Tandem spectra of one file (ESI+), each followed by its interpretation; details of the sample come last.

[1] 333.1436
(123.079 6)[C8H11O+] (186.112 6)[C9H16NO3+] (194.042 6) (200.110 7) (210.060 7)
(213.103 9) (227.119 18) (228.083 5) (228.107 7) (229.119 9)
(245.126 10)[C14H17N2O2+ (loss of C3H4O3)] (255.094 12) (255.110 15)[C12H17NO5+•] (256.094 6)[C15H14NO3+ (loss of C2H7NO2)] (269.137 6)
(273.123 100)[C15H17N2O3+ (loss of C2H4O2)] (274.102 17) (274.128 18) (315.122 12) (316.150 6)
(316.182 9) (317.198 5)
ID: Tentative composition C17H21N2O5+. It comes off at 153 s.

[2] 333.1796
(157.102 3) (173.098 3) (186.117 2) (199.123 4)[C13H15N2+] (201.106 2)
(214.111 5) (227.066 2) (227.117 18)[C14H15N2O+] (228.116 4) (241.058 2)
(245.130 14) (246.126 2) (255.104 5) (273.123 100)[C15H17N2O3+ (loss of C3H8O)] (274.122 17)
(291.133 31)[C15H19N2O4+ (loss of C3H6)] (292.132 5) (315.167 5)[C18H23N2O3+ (loss of H2O)] (316.148 3) (316.190 8)
(333.181 5)[precursor]
ID: Tentative composition C18H25N2O4+. A better scan would help confirm this. It comes off at 203 s.

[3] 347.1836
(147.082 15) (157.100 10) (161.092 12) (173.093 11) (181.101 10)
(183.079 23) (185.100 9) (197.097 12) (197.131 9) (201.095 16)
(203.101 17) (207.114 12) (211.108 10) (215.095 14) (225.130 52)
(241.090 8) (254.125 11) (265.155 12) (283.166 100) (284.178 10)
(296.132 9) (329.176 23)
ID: Tentative composition C20H27O5+. Some main peaks are unassigned, so the spectrum may be mixed. It comes off at 212 s.

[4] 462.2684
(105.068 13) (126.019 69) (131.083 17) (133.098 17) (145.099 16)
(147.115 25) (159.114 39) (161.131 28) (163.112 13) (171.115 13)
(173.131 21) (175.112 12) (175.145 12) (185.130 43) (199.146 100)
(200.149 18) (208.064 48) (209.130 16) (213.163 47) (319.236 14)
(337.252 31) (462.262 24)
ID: Tentative composition C26H40NO4S+. A better scan would help confirm this. It comes off at 233 s.

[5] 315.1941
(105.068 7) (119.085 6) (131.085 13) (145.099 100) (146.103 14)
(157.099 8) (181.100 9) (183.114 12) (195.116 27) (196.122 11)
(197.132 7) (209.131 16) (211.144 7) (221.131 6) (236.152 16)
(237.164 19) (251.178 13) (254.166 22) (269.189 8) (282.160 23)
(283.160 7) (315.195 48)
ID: Likely CC(C)(O)c1ccc2c(c1)C(O)CC1C(C)(C(=O)O)CCCC21C (C20H28O4, [M+H-H2O]+). It comes off at 240 s.

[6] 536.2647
(126.013 4) (145.098 6) (148.002 100) (149.003 7) (150.001 4)
(208.068 6) (231.174 6)[C16H23O+] (357.209 5)[C19H33O4S+] (358.241 8)[C19H36NO3S+] (359.183 5)[C16H32NaO5S+]
(377.250 4) (393.245 5)[C23H37O3S+] (395.253 9)[C24H36NaO3+] (411.248 14)[C24H36NaO4+] (412.250 7)
(413.279 6) (462.259 5) (484.236 5)[C24H38NO7S+ (loss of C2H5Na)] (502.263 18) (520.267 15)
(533.234 6) (536.266 7)[precursor]
ID: Likely formula C26H43NO7S ([M+Na]+, ion C26H43NNaO7S+). Likely class: Steroids and steroid derivatives. It comes off at 244 s.
Possible structures for C26H43NO7S [M+Na]+ (probability): 20% 7-oxo-taurodeoxycholate, CC(CCC(=O)NCCS(=O)(=O)O)C1CCC2C3C(=O)CC4CC(O)CCC4(C)C3CC(O)C12C; 4% CC(CCC(=O)NCCS(=O)(=O)O)C1CCC2C3C(=O)C(O)C4CC(O)CCC4(C)C3CCC12C (in silico); 76% something else

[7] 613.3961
(99.078 21) (135.115 13)[C10H15+] (147.118 18) (187.147 15)[C14H19+] (201.162 20)[C15H21+]
(213.164 16)[C16H21+] (231.173 23)[C16H23O+] (241.195 16) (253.193 29)[C19H25+] (254.202 18)[C19H26+•]
(255.207 93) (256.209 20) (257.226 38)[C19H29+] (271.205 33)[C19H27O+] (283.230 23)
(365.318 84) (366.325 42)[C27H42+•] (367.296 25) (383.330 100)[C27H43O+] (384.336 33)
(385.314 22) (401.340 28)[C27H45O2+]
ID: Tentative composition C33H57O10+. Likely class: Steroids and steroid derivatives. It comes off at 248 s.
Possible structures for C33H56O10 [M+H]+ (probability): 16% cholestane-3,7,12,25-tetrol-3-glucuronide, CC(CCCC(C)(C)O)C1CCC2C3C(O)CC4CC(OC5OC(C(=O)O)C(O)C(O)C5O)CCC4(C)C3CC(O)C12C; 84% something else

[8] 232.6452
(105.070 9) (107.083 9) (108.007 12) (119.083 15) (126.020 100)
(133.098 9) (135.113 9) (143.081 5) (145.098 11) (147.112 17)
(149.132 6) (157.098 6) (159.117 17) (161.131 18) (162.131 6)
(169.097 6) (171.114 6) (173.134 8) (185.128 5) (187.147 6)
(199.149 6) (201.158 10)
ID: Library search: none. No confident formula. It comes off at 274 s.

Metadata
Source given for the study: animalia
Acquired on: maXis
Preparation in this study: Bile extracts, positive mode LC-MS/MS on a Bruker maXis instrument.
Method: positive mode LC-MS/MS, maXis
Material: bile
Title: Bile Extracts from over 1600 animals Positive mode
